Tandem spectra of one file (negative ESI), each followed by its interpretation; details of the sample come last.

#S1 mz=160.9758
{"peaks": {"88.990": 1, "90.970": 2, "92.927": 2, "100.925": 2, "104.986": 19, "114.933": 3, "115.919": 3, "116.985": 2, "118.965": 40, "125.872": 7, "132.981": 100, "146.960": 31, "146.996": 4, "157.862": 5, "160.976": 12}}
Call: Losses from the precursor: CO to 132.981, C2H2O to 118.965. Candidate ion formulas, none certain: C4H2ClN2O3- 0.18. The spectrum may be mixed. tR 719 s. CE 40.

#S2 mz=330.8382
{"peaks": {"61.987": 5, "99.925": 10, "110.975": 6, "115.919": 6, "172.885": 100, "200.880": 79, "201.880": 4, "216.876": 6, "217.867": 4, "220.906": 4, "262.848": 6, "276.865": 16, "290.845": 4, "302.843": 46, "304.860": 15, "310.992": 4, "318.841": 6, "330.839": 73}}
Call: Likely inorganic or metal-containing ion. (p = 0.80). tR 720 s. CE 40.

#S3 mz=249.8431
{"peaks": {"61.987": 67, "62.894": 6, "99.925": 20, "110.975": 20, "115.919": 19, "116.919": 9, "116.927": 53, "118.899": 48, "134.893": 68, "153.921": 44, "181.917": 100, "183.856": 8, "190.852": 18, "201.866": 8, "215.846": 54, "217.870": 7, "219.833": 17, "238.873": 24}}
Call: Likely inorganic or metal-containing ion. (p = 0.80) The spectrum may be mixed. tR 719 s. CE 40.

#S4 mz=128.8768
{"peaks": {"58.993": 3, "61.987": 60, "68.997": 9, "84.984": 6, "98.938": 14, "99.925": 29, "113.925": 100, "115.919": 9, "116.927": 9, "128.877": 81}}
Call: Likely inorganic or metal-containing ion. (p = 0.80) The spectrum may be mixed. tR 720 s. CE 40.

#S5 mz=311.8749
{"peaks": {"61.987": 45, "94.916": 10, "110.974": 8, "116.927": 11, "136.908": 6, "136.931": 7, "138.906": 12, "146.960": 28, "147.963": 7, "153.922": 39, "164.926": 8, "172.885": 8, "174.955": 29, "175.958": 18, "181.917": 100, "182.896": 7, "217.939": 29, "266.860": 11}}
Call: Likely inorganic or metal-containing ion. (p = 0.80). tR 720 s. CE 40.

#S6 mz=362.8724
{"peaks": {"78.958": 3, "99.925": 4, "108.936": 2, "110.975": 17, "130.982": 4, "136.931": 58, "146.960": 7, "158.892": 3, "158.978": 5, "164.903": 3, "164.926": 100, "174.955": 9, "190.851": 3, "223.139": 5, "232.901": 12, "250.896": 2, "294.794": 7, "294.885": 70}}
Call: Likely inorganic or metal-containing ion. (p = 0.80). tR 720 s. CE 40.

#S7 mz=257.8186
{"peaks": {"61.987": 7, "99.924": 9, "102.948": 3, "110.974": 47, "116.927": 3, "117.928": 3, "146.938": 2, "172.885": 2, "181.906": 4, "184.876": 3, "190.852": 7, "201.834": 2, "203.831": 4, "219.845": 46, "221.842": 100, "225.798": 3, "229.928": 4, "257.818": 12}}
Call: Likely inorganic or metal-containing ion. (p = 0.80). tR 719 s. CE 40.

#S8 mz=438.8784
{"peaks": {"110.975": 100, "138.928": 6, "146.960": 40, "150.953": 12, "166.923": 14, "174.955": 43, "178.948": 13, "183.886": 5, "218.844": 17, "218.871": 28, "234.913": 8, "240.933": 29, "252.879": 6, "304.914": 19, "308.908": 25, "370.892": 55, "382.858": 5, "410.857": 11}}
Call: Likely inorganic or metal-containing ion. (p = 0.80). tR 720 s. CE 40.

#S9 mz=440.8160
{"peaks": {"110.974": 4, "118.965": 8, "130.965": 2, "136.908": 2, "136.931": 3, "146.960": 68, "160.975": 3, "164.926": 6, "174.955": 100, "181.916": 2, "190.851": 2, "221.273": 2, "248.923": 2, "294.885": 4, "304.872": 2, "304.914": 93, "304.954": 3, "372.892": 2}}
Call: Likely inorganic or metal-containing ion. (p = 0.80) The spectrum may be mixed. tR 719 s. CE 40.

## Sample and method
Sample origin: Edwardsiella tarda
Mass spectrometer: Agilent 6470A
Preparation in this study: Cells grown in M9 with or without Arg for 5 h, quenched in cold methanol, extracted with methanol, dried, redissolved in 80% methanol; Vanquish UHPLC with C18 column, Orbitrap MS, Compound Discoverer.
Time: 5 h
Strain: ATCC 15947
Medium: M9 minimal medium
Material: Bacterial cells
Treatment: exogenous L-arginine
Title: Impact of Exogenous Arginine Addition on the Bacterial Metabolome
